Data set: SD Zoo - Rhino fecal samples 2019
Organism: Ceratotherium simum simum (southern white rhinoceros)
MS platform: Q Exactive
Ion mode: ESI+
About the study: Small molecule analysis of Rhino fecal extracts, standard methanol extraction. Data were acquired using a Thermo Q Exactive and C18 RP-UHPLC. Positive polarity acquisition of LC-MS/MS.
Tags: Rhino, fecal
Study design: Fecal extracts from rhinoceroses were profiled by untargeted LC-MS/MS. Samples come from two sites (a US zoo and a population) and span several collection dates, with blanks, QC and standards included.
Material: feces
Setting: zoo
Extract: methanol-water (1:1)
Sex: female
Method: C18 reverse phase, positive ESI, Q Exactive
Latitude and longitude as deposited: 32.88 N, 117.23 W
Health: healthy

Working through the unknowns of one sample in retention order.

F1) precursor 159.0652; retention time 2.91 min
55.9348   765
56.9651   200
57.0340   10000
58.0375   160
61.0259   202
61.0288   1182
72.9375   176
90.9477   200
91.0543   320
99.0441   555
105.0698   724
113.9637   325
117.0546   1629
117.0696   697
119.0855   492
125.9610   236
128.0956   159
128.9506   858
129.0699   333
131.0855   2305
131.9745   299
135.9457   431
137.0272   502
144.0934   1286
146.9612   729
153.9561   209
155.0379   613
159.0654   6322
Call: Tentative composition C7H11O4+. May be an in-source fragment. Confidence 0.82.
Peak formulas, by exact mass: 57.0340: C3H5O+; 61.0288: C2H5O2+ loss of C5H6O2; 99.0441: C5H7O2+ loss of C2H4O2; 117.0546: C5H9O3+ loss of C2H2O; 159.0654: precursor

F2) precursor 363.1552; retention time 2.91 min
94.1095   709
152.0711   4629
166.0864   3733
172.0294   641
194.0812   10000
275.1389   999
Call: Tentative composition C18H23N2O6+. Confidence 0.50.
Peak formulas, by exact mass: 152.0711: C8H10NO2+; 166.0864: C9H12NO2+; 194.0812: C10H12NO3+; 275.1389: C15H19N2O3+ loss of C3H4O3

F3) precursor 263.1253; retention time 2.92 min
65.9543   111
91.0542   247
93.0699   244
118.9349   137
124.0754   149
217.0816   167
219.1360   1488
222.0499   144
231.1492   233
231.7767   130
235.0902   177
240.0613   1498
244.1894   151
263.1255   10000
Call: Likely formula C13H20O4 ([M+Na]+, ion C13H20NaO4+).

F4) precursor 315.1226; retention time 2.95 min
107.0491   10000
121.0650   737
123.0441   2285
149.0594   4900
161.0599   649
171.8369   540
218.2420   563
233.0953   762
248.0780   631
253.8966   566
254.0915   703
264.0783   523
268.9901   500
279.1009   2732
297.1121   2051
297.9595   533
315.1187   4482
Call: Likely formula C18H18O5 ([M+H]+, ion C18H19O5+). Likely class: Furanoid lignans. Confidence 0.95.
Chance of each structure for C18H18O5 [M+H]+: 4-Hydroxyenterolactone, O=C1OCC(Cc2cccc(O)c2)C1Cc1ccc(O)c(O)c1, p=23%; 4'-Hydroxyenterolactone, O=C1OCC(Cc2ccc(O)c(O)c2)C1Cc1cccc(O)c1, p=20%; 5-Hydroxyenterolactone, O=C1OCC(Cc2cccc(O)c2)C1Cc1cc(O)cc(O)c1, p=6%; 2'-Hydroxyenterolactone, O=C1OCC(Cc2cccc(O)c2O)C1Cc1cccc(O)c1, p=5%; not listed, p=46%
Peak formulas, by exact mass: 107.0491: C7H7O+; 121.0650: C8H9O+; 123.0441: C7H7O2+; 149.0594: C9H9O2+; 161.0599: C10H9O2+; 233.0953: C17H13O+ loss of CH6O4; 279.1009: C18H15O3+ loss of 2 H2O; 297.1121: C18H17O4+ loss of H2O

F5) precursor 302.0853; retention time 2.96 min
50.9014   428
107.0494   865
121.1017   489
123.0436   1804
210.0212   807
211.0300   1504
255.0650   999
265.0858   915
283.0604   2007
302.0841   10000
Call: By mass alone: 123.0436 C7H7O2+, 121.1017 C9H13+, 107.0494 C7H7O+.

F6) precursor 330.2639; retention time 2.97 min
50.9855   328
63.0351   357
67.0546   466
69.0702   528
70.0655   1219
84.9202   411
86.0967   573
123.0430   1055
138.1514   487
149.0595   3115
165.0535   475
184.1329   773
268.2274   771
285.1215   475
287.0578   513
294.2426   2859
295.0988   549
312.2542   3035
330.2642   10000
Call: Likely formula C18H35NO4 ([M+H]+, ion C18H36NO4+). Confidence 0.84.
Peak formulas, by exact mass: 67.0546: C5H7+; 69.0702: C5H9+; 70.0655: C4H8N+; 86.0967: C5H12N+; 149.0595: C9H9O2+; 184.1329: C10H18NO2+; 268.2274: C16H30NO2+ loss of C2H6O2; 294.2426: C18H32NO2+ loss of 2 H2O; 312.2542: C18H34NO3+ loss of H2O; 330.2642: precursor

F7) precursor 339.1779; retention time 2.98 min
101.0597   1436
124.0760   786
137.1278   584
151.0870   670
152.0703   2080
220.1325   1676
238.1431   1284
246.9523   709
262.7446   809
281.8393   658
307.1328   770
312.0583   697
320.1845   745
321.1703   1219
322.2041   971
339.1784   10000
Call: Tentative composition C16H28NaO6+. This scan alone may not settle the call.

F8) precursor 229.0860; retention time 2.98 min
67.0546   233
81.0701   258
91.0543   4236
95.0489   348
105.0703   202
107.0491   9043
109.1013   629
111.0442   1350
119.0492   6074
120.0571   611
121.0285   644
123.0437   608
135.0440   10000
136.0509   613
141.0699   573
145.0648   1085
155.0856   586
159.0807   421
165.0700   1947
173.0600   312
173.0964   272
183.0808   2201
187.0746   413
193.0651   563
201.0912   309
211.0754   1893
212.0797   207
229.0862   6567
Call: Likely O=C1C=C(C=Cc2ccc(O)cc2)C=C(O)C1 (C14H12O3, [M+H]+). Likely class: Stilbenes. Confidence 0.75.
Chance of each structure for C14H12O3 [M+H]+: O=C1C=C(C=Cc2ccc(O)cc2)C=C(O)C1, p=75%; not listed, p=25%
Peak formulas, by exact mass: 91.0543: C7H7+ benzyl/tropylium; 107.0491: C7H7O+; 111.0442: C6H7O2+; 119.0492: C8H7O+; 121.0285: C7H5O2+; 123.0437: C7H7O2+; 135.0440: C8H7O2+ loss of C6H6O; 141.0699: C11H9+ loss of C3H4O3; 145.0648: C10H9O+ loss of C4H4O2; 155.0856: C12H11+ loss of C2H2O3; 159.0807: C11H11O+ loss of C3H2O2; 165.0700: C13H9+ loss of CH2O2 + H2O; 183.0808: C13H11O+ loss of CH2O2; 187.0746: C12H11O2+ loss of C2H2O; 193.0651: C14H9O+ loss of 2 H2O; 211.0754: C14H11O2+ loss of H2O; 229.0862: precursor

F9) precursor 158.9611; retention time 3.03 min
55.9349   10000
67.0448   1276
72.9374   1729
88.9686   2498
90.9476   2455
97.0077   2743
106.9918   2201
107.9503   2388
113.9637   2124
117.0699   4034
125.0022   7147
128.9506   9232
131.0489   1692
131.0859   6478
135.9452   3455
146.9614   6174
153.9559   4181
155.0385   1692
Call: Likely inorganic or metal-containing ion. Confidence 0.80.

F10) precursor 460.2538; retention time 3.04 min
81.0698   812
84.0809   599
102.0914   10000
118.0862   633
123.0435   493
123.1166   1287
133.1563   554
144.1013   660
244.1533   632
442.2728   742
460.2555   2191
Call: By mass alone: 123.1166 C9H15+, 118.0862 C5H12NO2+, 102.0914 C5H12NO+, 84.0809 C5H10N+, 81.0698 C6H9+.

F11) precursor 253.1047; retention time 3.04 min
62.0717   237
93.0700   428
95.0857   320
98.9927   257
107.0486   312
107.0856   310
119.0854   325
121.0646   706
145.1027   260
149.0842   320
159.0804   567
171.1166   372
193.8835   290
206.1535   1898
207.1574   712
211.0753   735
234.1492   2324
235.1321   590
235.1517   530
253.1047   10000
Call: Tentative composition C11H18NaO5+. The call may need more than this one scan.

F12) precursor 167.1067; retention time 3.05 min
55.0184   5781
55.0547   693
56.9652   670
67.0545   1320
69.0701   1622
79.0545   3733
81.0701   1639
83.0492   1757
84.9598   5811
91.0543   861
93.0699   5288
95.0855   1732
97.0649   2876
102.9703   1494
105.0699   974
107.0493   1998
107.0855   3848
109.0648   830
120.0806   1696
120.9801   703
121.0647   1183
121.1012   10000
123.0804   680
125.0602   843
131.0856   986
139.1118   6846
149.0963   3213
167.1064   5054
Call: Mass differences fit H2O to 149.0963, CO to 139.1118, CH2O2 to 121.1012, C2H4O2 to 107.0855. By mass alone: 149.0963 C10H13O+, 139.1118 C9H15O+, 125.0602 C7H9O2+, 123.0804 C8H11O+, 121.1012 C9H13+, 121.0647 C8H9O+, 120.0806 C8H10N+, 109.0648 C7H9O+, 107.0855 C8H11+, 107.0493 C7H7O+, 105.0699 C8H9+, 97.0649 C6H9O+, 95.0855 C7H11+, 93.0699 C7H9+, 91.0543 C7H7+, 83.0492 C5H7O+, 81.0701 C6H9+, 79.0545 C6H7+, 69.0701 C5H9+, 67.0545 C5H7+, 55.0547 C4H7+, 55.0184 C3H3O+. Often a marker: 120.0806 (phenylalanine immonium); isomers are possible.

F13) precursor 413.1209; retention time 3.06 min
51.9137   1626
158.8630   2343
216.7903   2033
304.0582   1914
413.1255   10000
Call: Tentative composition C20H22NaO8+.

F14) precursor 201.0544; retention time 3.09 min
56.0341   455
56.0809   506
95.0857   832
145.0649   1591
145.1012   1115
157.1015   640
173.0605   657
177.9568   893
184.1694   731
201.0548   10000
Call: Tentative composition C12H9O3+.

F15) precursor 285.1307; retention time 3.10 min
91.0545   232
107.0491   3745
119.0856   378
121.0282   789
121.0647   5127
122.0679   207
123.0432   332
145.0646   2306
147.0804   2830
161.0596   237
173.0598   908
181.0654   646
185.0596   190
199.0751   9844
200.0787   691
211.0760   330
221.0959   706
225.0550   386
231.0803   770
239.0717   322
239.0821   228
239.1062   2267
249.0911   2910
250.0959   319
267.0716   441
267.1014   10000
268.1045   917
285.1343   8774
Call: Reads as calcium adduct ion (CaC12H25N2OS+). Confidence 0.51.
